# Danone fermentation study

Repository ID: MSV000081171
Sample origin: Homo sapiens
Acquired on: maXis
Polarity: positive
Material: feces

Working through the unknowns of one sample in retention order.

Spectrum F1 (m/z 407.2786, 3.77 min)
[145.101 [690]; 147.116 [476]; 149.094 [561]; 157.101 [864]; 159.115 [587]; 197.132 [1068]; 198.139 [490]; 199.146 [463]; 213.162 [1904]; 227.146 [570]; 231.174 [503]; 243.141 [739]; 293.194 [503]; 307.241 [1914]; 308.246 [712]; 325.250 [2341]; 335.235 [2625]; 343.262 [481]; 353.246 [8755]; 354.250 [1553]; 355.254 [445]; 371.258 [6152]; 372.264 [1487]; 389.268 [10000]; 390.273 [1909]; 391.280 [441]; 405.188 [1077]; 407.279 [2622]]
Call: [M+H]+ of C24H38O5; best candidate, uncertain: 3-alpha-7-beta-12-keto, CC(CCC(=O)O)C1CCC2C3C(O)CC4CC(O)CCC4(C)C3CC(=O)C12C. Class: Steroids and steroid derivatives.
Structure candidates for C24H38O5 [M+H]+, most likely first: 3-alpha-7-beta-12-keto, CC(CCC(=O)O)C1CCC2C3C(O)CC4CC(O)CCC4(C)C3CC(=O)C12C: 0.56; 3alpha,12beta-Dihydroxy-11-oxo-5beta-cholan-24-oic Acid, CC(CCC(=O)O)C1CCC2C3CCC4CC(O)CCC4(C)C3C(=O)C(O)C12C: 0.05; CC(CCC(=O)O)C1CC(=O)C2C3CCC4CC(O)CCC4(C)C3CC(O)C12C: 0.04; something else: 0.35
Peak assignments: 145.101 C11H13+; 147.116 C11H15+; 149.094 C10H13O+; 157.101 C12H13+; 159.115 C12H15+; 197.132 C15H17+; 199.146 C15H19+; 213.162 C16H21+ loss of C8H18O5; 231.174 C16H23O+ loss of C8H16O4; 307.241 C23H31+ loss of CH8O5; 325.250 C23H33O+ loss of CH6O4; 335.235 C24H31O+ loss of H8O4; 343.262 C23H35O2+ loss of CH2O2 + H2O; 353.246 C24H33O2+ loss of 3 H2O; 371.258 C24H35O3+ loss of 2 H2O; 389.268 C24H37O4+ loss of H2O; 407.279 C24H39O5+ precursor

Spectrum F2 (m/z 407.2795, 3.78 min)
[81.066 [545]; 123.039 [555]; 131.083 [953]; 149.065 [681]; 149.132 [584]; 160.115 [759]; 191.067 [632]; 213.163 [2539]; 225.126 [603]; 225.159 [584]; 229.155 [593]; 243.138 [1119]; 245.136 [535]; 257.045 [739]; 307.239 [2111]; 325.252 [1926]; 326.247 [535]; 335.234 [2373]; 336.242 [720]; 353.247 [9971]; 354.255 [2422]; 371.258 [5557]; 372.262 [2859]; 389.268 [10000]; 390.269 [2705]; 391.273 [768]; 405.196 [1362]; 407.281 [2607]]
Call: [M+H]+ of C24H38O5; best candidate, uncertain: 3-alpha-7-beta-12-keto, CC(CCC(=O)O)C1CCC2C3C(O)CC4CC(O)CCC4(C)C3CC(=O)C12C.
Structure candidates for C24H38O5 [M+H]+, most likely first: 3-alpha-7-beta-12-keto, CC(CCC(=O)O)C1CCC2C3C(O)CC4CC(O)CCC4(C)C3CC(=O)C12C: 0.54; 3alpha,12beta-Dihydroxy-11-oxo-5beta-cholan-24-oic Acid, CC(CCC(=O)O)C1CCC2C3CCC4CC(O)CCC4(C)C3C(=O)C(O)C12C: 0.05; CC(CCC(=O)O)C1CC(=O)C2C3CCC4CC(O)CCC4(C)C3CC(O)C12C: 0.04; something else: 0.37
Peak assignments: 149.132 C11H17+; 213.163 C16H21+ loss of C8H18O5; 245.136 C12H21O5+ loss of C12H18; 307.239 C23H31+ loss of CH8O5; 325.252 C23H33O+ loss of CH6O4; 335.234 C24H31O+ loss of H8O4; 353.247 C24H33O2+ loss of 3 H2O; 354.255 C24H34O2+•; 371.258 C24H35O3+ loss of 2 H2O; 389.268 C24H37O4+ loss of H2O; 407.281 C24H39O5+ precursor

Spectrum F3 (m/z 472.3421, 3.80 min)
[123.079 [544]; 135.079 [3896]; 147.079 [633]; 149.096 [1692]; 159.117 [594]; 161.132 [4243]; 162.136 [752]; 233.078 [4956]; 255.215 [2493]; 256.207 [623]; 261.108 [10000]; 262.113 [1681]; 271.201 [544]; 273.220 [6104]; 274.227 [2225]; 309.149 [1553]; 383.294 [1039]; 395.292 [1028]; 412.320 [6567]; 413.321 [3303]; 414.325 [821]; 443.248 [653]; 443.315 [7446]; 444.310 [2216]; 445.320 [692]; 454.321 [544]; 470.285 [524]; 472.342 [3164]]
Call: Tentative composition C29H46NO4+.
Peak assignments: 123.079 C8H11O+; 135.079 C9H11O+; 147.079 C10H11O+; 149.096 C10H13O+; 159.117 C12H15+; 161.132 C12H17+; 233.078 C13H13O4+; 273.220 C19H29O+ loss of C10H17NO3; 274.227 C19H30O+•; 383.294 C26H39O2+ loss of C3H7NO2; 395.292 C27H39O2+ loss of C2H7NO2; 412.320 C27H42NO2+ loss of C2H4O2; 443.315 C28H43O4+ loss of CH3N; 444.310 C27H42NO4+ loss of C2H4; 472.342 C29H46NO4+ precursor
